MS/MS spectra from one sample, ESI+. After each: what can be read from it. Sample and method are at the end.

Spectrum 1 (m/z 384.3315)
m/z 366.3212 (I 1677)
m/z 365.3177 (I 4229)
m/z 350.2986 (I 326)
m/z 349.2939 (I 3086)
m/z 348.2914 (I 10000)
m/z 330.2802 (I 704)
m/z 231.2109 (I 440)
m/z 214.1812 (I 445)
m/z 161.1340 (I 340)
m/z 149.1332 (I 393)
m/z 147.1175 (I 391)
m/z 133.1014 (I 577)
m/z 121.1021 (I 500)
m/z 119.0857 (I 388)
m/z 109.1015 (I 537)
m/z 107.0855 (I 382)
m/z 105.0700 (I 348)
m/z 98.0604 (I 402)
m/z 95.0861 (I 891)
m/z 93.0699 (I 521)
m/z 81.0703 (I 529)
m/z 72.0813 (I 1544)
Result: Likely formula C22H42N2O3 ([M+H]+, ion C22H43N2O3+). The selected precursor is its M+1 isotope peak. RT = 4.9 min

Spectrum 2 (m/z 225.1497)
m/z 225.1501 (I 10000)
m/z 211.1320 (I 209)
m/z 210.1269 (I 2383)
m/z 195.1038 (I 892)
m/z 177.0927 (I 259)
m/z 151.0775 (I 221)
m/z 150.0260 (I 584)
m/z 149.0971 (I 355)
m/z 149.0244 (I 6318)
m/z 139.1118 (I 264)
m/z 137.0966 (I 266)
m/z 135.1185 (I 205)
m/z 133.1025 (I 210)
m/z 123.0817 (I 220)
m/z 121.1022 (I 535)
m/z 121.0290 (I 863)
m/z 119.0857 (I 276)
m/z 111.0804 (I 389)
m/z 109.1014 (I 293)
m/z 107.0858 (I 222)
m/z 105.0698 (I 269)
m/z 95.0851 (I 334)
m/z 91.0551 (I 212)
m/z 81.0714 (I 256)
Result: Likely formula C13H20O3 ([M+H]+, ion C13H21O3+). RT = 5.5 min

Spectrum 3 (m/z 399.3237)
m/z 397.3073 (I 3494)
m/z 388.2235 (I 2533)
m/z 381.3105 (I 4409) "C22H41N2O3+"
m/z 380.2976 (I 2578)
m/z 379.3017 (I 4140)
m/z 364.2859 (I 6394) "C22H38NO3+"
m/z 363.3006 (I 7848) "C22H39N2O2+"
m/z 362.2755 (I 2556)
m/z 357.1601 (I 7553)
m/z 344.2583 (I 2434)
m/z 343.2055 (I 2043)
m/z 339.1463 (I 1930)
m/z 334.2752 (I 7265) "C21H36NO2+"
m/z 316.2665 (I 2478) "C21H34NO+"
m/z 301.1577 (I 3315)
m/z 256.0484 (I 2310)
m/z 233.1292 (I 4611)
m/z 205.1340 (I 5903) "C12H17N2O+"
m/z 197.0121 (I 2098)
m/z 180.1028 (I 5436) "C10H14NO2+"
m/z 168.1037 (I 4798) "C9H14NO2+"
m/z 161.1321 (I 2288)
m/z 149.1351 (I 2377)
m/z 148.1144 (I 2556)
m/z 147.1179 (I 1930) "C11H15+"
m/z 145.1025 (I 2310) "C11H13+"
m/z 135.1169 (I 1953) "C10H15+"
m/z 123.1165 (I 2321) "C9H15+"
m/z 121.1012 (I 2522) "C9H13+"
m/z 119.0845 (I 2333)
m/z 109.1026 (I 2512) "C8H13+"
m/z 107.0849 (I 3517) "C8H11+"
m/z 105.0712 (I 10000) "C8H9+"
m/z 95.0857 (I 3739) "C7H11+"
m/z 88.0760 (I 3226) "C4H10NO+"
m/z 81.0717 (I 3035)
Result: Best ion formula, uncertain: C22H43N2O4+. RT = 4.8 min

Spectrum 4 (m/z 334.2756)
m/z 334.2757 (I 10000) "C21H36NO2+ (precursor)"
m/z 149.0606 (I 262) "C9H9O2+"
m/z 121.1019 (I 51)
m/z 105.0339 (I 92) "C7H5O+"
m/z 97.1025 (I 80) "C7H13+"
m/z 97.0642 (I 58)
m/z 83.0860 (I 80) "C6H11+"
m/z 81.0524 (I 91)
m/z 80.0499 (I 1613) "C5H6N+"
m/z 69.0705 (I 61)
Result: [M]+ of C21H36NO2; probably 16-pyridin-1-ium-1-ylhexadecanoic acid, O=C(O)CCCCCCCCCCCCCCC[n+]1ccccc1 or a near isomer. RT = 5.2 min.
Ranked candidates for C21H36NO2 [M]+: 16-pyridin-1-ium-1-ylhexadecanoic acid, O=C(O)CCCCCCCCCCCCCCC[n+]1ccccc1 71% | other 29%

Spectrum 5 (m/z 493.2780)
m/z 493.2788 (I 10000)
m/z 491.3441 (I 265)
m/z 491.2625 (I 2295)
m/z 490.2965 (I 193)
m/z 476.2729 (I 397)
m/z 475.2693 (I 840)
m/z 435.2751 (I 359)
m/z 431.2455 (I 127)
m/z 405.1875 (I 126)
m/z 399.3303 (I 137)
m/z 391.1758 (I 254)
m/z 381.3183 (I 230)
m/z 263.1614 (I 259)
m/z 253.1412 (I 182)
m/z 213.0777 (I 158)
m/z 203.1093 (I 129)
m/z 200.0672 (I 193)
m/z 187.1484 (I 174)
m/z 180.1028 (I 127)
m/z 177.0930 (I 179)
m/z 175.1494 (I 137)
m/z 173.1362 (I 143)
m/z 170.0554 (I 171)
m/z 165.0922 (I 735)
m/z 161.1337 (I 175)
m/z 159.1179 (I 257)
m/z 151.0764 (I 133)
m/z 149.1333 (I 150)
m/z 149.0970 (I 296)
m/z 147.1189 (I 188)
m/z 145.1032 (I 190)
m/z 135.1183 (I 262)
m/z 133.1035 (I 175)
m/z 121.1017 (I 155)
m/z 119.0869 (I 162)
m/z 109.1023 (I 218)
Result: Precursor loses H2O to 475.2693. By mass alone: 161.1337 C12H17+, 159.1179 C12H15+, 149.1333 C11H17+, 135.1183 C10H15+, 121.1017 C9H13+, 119.0869 C9H11+, 109.1023 C8H13+. No confident formula. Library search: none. RT = 5.6 min

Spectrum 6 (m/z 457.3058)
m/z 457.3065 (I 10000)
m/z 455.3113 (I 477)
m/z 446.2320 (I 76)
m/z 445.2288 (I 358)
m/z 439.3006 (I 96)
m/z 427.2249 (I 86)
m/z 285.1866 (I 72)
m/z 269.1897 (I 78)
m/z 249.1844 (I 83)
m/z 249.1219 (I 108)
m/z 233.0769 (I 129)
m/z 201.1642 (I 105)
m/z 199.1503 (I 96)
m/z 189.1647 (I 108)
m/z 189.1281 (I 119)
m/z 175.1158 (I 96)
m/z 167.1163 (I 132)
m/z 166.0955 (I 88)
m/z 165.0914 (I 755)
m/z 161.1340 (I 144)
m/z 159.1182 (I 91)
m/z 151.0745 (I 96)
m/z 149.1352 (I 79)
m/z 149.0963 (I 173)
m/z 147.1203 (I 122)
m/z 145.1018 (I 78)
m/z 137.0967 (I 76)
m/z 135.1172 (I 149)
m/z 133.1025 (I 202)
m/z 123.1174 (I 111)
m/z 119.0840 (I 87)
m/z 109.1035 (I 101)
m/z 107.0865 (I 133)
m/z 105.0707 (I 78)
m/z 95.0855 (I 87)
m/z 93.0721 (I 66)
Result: By mass alone: 161.1340 C12H17+, 159.1182 C12H15+, 145.1018 C11H13+, 135.1172 C10H15+, 133.1025 C10H13+, 123.1174 C9H15+, 107.0865 C8H11+, 105.0707 C8H9+, 95.0855 C7H11+. No confident formula. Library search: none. RT = 5.7 min

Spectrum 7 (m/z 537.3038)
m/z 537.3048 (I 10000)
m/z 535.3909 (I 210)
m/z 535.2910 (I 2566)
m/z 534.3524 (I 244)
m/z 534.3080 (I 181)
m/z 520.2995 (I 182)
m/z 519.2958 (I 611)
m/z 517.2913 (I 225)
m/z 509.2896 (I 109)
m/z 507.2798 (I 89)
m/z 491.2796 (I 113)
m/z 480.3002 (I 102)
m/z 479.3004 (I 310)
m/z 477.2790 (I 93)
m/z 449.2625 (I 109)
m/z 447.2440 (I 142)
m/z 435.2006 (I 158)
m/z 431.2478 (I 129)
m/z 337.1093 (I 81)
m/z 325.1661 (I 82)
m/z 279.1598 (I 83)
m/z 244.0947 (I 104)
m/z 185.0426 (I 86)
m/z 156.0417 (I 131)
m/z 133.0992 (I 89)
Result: Likely formula C27H46O9 ([M+Na]+, ion C27H46NaO9+). RT = 5.6 min

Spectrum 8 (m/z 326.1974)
m/z 305.1298 (I 1279)
m/z 287.1185 (I 2390)
m/z 280.1892 (I 324)
m/z 269.1050 (I 987)
m/z 259.0750 (I 329)
m/z 258.0667 (I 4817)
m/z 251.0956 (I 674)
m/z 242.0650 (I 342)
m/z 240.0561 (I 3074)
m/z 230.0711 (I 1149)
m/z 222.0466 (I 1282)
m/z 215.0235 (I 789)
m/z 212.0612 (I 1172)
m/z 195.1383 (I 2708) "C12H19O2+"
m/z 194.0504 (I 734)
m/z 191.1442 (I 441) "C13H19O+"
m/z 181.1067 (I 927)
m/z 180.1027 (I 10000) "C10H14NO2+"
m/z 168.0365 (I 366)
m/z 167.1450 (I 726) "C11H19O+"
m/z 159.1174 (I 355)
m/z 153.0942 (I 371)
m/z 151.1492 (I 1168) "C11H19+"
m/z 149.1337 (I 1154) "C11H17+"
m/z 139.0757 (I 982) "C8H11O2+"
m/z 138.0920 (I 1270) "C8H12NO+"
m/z 137.0937 (I 327)
m/z 135.1159 (I 394)
m/z 135.0789 (I 488)
m/z 134.1000 (I 345)
m/z 131.0879 (I 384)
m/z 126.0931 (I 334)
m/z 121.0882 (I 483)
m/z 120.0799 (I 548)
m/z 109.1018 (I 1394) "C8H13+"
m/z 95.0850 (I 319)
Result: Likely formula C17H27NO5 ([M+H]+, ion C17H28NO5+). RT = 4.7 min

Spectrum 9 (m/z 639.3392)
m/z 471.2692 (I 356)
m/z 470.2657 (I 1022) "C26H36N3O5+"
m/z 348.1653 (I 1236)
m/z 347.1617 (I 4780) "C18H23N2O5+"
m/z 332.1678 (I 393)
m/z 331.1644 (I 452)
m/z 305.1875 (I 500) "C17H25N2O3+"
m/z 181.1069 (I 1166)
m/z 180.1031 (I 10000) "C10H14NO2+"
m/z 168.0668 (I 544) "C8H10NO3+"
Result: Likely formula C34H46N4O8 ([M+H]+, ion C34H47N4O8+). Likely class: Tetrapyrroles and derivatives. RT = 4.7 min

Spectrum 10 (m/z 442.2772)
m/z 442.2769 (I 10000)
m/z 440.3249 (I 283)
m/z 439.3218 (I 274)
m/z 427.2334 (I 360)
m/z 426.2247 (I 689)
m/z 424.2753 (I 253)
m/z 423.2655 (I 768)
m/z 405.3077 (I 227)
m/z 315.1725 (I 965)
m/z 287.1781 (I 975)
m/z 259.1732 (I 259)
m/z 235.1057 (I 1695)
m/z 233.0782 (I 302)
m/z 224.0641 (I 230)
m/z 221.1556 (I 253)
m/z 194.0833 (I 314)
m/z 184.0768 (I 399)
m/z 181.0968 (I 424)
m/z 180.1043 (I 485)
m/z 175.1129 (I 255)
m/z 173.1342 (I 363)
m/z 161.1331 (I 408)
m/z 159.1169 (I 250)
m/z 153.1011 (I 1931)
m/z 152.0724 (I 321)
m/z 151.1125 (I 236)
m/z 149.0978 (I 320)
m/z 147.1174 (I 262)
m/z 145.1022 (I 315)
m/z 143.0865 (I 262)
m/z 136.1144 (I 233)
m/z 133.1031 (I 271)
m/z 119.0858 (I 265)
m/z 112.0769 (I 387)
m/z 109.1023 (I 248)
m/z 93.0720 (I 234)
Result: By mass alone: 173.1342 C13H17+, 161.1331 C12H17+, 152.0724 C8H10NO2+, 149.0978 C10H13O+, 147.1174 C11H15+, 145.1022 C11H13+, 143.0865 C11H11+, 119.0858 C9H11+, 112.0769 C6H10NO+, 109.1023 C8H13+. No confident formula. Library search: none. RT = 5.3 min

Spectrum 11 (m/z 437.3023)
m/z 435.2560 (I 3691)
m/z 419.2937 (I 8296) "C24H39N2O4+"
m/z 402.2858 (I 3013)
m/z 401.2824 (I 10000) "C24H37N2O3+"
m/z 342.2397 (I 3118)
m/z 315.1703 (I 3262)
m/z 287.1783 (I 2269)
m/z 273.1873 (I 5752) "C18H25O2+"
m/z 255.1755 (I 4487)
m/z 245.1925 (I 7686) "C17H25O+"
m/z 227.1788 (I 2217)
m/z 203.1081 (I 3127) "C13H15O2+"
m/z 189.1279 (I 2246) "C13H17O+"
m/z 189.0909 (I 3267) "C12H13O2+"
m/z 185.1003 (I 2844)
m/z 180.1037 (I 3313) "C10H14NO2+"
m/z 175.1122 (I 3650) "C12H15O+"
m/z 175.0778 (I 4968)
m/z 171.1170 (I 2438) "C13H15+"
m/z 163.0768 (I 4028) "C10H11O2+"
m/z 161.0975 (I 3796) "C11H13O+"
m/z 157.1011 (I 2810) "C12H13+"
m/z 151.0764 (I 3574) "C9H11O2+"
m/z 149.0974 (I 1956) "C10H13O+"
m/z 147.1146 (I 4910) "C6H15N2O2+"
m/z 147.0814 (I 5938) "C10H11O+"
m/z 143.0859 (I 1823) "C11H11+"
m/z 140.0704 (I 1724) "C7H10NO2+"
m/z 129.1027 (I 3406) "C6H13N2O+"
m/z 129.0705 (I 2025) "C10H9+"
m/z 123.1166 (I 2183) "C9H15+"
m/z 119.0864 (I 2600) "C9H11+"
m/z 112.0768 (I 3872) "C6H10NO+"
m/z 109.1026 (I 2153) "C8H13+"
m/z 81.0694 (I 2356) "C6H9+"
m/z 70.0653 (I 2183) "C4H8N+"
Result: Best ion formula, uncertain: C24H41N2O5+. RT = 5.3 min

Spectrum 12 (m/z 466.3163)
m/z 464.3207 (I 3307)
m/z 464.2397 (I 2196)
m/z 463.3104 (I 6071)
m/z 463.2661 (I 2659)
m/z 463.2336 (I 3398)
m/z 447.2403 (I 1647)
m/z 413.2887 (I 2825)
m/z 412.2877 (I 5691) "C26H38NO3+"
m/z 340.1396 (I 2185)
m/z 339.1362 (I 10000)
m/z 338.2601 (I 2172)
m/z 337.2542 (I 4715) "C24H33O+"
m/z 321.1277 (I 4636)
m/z 319.2448 (I 3386) "C24H31+"
m/z 293.2130 (I 4727) "C18H29O3+"
m/z 275.2011 (I 1556) "C18H27O2+"
m/z 227.1456 (I 2301) "C16H19O+"
m/z 223.1473 (I 1379)
m/z 213.1645 (I 2287) "C16H21+"
m/z 211.1443 (I 1390)
m/z 209.1326 (I 2580) "C16H17+"
m/z 199.1487 (I 1873) "C15H19+"
m/z 187.1497 (I 2075) "C14H19+"
m/z 185.1339 (I 2538) "C14H17+"
m/z 180.1024 (I 2574) "C10H14NO2+"
m/z 159.1176 (I 2508) "C12H15+"
m/z 158.0831 (I 2221) "C7H12NO3+"
m/z 147.1183 (I 2728) "C11H15+"
m/z 145.1008 (I 1879) "C11H13+"
m/z 137.0601 (I 2386) "C8H9O2+"
m/z 135.1178 (I 2006) "C10H15+"
m/z 121.1019 (I 2196) "C9H13+"
m/z 119.0865 (I 1842) "C9H11+"
m/z 109.1007 (I 1452) "C8H13+"
m/z 105.0717 (I 1689)
m/z 95.0864 (I 2373) "C7H11+"
Result: Best ion formula, uncertain: C26H44NO6+. RT = 4.8 min

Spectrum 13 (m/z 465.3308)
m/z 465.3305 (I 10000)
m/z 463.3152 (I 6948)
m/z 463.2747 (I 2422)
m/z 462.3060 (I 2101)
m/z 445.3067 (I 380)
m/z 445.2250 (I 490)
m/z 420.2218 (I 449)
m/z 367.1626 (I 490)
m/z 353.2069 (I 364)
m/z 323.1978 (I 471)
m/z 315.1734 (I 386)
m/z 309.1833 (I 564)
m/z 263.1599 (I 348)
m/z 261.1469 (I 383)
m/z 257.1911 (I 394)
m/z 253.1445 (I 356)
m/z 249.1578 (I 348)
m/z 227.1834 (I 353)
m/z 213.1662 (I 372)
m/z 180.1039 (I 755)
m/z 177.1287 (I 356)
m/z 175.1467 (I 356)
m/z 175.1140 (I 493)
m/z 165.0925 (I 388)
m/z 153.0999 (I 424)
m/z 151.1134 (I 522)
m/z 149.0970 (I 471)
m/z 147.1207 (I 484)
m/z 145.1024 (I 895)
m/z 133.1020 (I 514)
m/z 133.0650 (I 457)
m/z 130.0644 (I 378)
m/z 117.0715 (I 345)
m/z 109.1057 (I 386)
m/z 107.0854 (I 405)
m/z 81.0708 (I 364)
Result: By mass alone: 151.1134 C10H15O+, 145.1024 C11H13+, 133.1020 C10H13+, 81.0708 C6H9+. No confident formula. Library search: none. RT = 5.1 min

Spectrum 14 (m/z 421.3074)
m/z 404.3000 (I 2727)
m/z 403.2975 (I 10000) "C24H39N2O3+"
m/z 361.2869 (I 1342) "C22H37N2O2+"
m/z 344.2605 (I 2759) "C22H34NO2+"
m/z 274.1905 (I 901)
m/z 273.1863 (I 5464) "C18H25O2+"
m/z 255.1758 (I 2179)
m/z 245.1915 (I 3250) "C17H25O+"
m/z 227.1802 (I 1763) "C17H23+"
m/z 203.1084 (I 1844) "C13H15O2+"
m/z 199.1129 (I 1415) "C14H15O+"
m/z 189.1283 (I 1149) "C13H17O+"
m/z 189.0919 (I 1482) "C12H13O2+"
m/z 185.0971 (I 1699) "C13H13O+"
m/z 175.1129 (I 3242) "C12H15O+"
m/z 175.0767 (I 4111) "C11H11O2+"
m/z 171.1182 (I 1569) "C13H15+"
m/z 165.0924 (I 1118) "C10H13O2+"
m/z 163.0764 (I 4045) "C10H11O2+"
m/z 161.0973 (I 2435) "C11H13O+"
m/z 161.0609 (I 822) "C10H9O2+"
m/z 157.1023 (I 1359) "C12H13+"
m/z 151.0766 (I 3362) "C9H11O2+"
m/z 149.0974 (I 1002) "C10H13O+"
m/z 149.0604 (I 1053) "C9H9O2+"
m/z 147.0817 (I 4587) "C10H11O+"
m/z 143.0875 (I 1259) "C11H11+"
m/z 135.0819 (I 1316) "C9H11O+"
m/z 131.1191 (I 2805) "C6H15N2O+"
m/z 131.0858 (I 926) "C10H11+"
m/z 129.0712 (I 1453) "C10H9+"
m/z 123.1171 (I 1104) "C9H15+"
m/z 119.0857 (I 935) "C9H11+"
m/z 114.0918 (I 4153) "C6H12NO+"
m/z 109.1018 (I 1072) "C8H13+"
m/z 81.0702 (I 1299) "C6H9+"
Result: Best ion formula, uncertain: C24H41N2O4+. This scan alone may not settle the call. RT = 5.5 min.
Ranked candidates: Edifolone, CC12CCC3C(CC=C4CC5(CCC43CCN)OCCO5)C1CCC21OCCO1 as [M+NH4]+ 10% | CNCCCONC1=CC2C(O)(CO)CC3C4CCC(=O)C4(C)CCC3C2(C)CC1 as [M+H]+ 4% | other 86%

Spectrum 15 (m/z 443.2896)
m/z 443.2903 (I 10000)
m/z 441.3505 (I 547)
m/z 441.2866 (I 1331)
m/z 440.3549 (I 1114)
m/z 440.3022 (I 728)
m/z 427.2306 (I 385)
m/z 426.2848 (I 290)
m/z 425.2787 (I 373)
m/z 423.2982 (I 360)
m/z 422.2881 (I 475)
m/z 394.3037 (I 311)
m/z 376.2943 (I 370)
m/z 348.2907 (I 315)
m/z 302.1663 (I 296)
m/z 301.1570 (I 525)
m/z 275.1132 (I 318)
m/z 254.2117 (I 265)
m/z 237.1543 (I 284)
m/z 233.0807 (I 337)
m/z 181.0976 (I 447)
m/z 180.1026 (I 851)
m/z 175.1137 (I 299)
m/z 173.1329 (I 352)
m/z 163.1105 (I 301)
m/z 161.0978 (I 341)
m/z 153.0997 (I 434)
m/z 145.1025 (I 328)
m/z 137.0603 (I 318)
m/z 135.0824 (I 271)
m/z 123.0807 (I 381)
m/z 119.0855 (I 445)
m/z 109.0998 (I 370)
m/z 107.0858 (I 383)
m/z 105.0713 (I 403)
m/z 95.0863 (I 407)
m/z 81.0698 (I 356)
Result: Precursor loses H2O to 425.2787. By mass alone: 145.1025 C11H13+, 135.0824 C9H11O+, 107.0858 C8H11+, 105.0713 C8H9+, 95.0863 C7H11+, 81.0698 C6H9+. No confident formula. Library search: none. RT = 4.8 min

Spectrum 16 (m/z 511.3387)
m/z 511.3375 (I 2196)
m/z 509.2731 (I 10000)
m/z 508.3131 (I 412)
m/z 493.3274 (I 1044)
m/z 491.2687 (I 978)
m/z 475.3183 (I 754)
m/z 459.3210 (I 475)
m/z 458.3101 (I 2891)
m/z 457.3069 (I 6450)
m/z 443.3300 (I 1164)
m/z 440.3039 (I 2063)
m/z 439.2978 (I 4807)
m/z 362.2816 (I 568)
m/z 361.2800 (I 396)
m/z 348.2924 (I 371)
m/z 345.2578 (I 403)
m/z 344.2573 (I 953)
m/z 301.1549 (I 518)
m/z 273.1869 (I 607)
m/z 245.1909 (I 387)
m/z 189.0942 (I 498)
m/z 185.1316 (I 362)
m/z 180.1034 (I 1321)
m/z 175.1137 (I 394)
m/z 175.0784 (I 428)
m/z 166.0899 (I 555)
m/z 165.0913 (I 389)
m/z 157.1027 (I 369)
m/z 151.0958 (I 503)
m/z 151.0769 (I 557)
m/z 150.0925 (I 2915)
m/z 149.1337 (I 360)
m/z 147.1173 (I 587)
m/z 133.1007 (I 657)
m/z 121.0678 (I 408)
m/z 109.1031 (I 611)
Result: Precursor loses H2O to 493.3274, 3 H2O to 457.3069. By mass alone: 147.1173 C11H15+. No confident formula. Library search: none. RT = 4.8 min

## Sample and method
Species: Homo sapiens
MS platform: impact
This injection: clinical group: healthy; material: feces; extract: methanol-water (1:1); method: C18 reverse phase, positive ESI, Bruker Maxis Impact
Title: SEED Grants - - Fecal
Tags: GNPS, SEED Grants, Metabolomics, Fecal
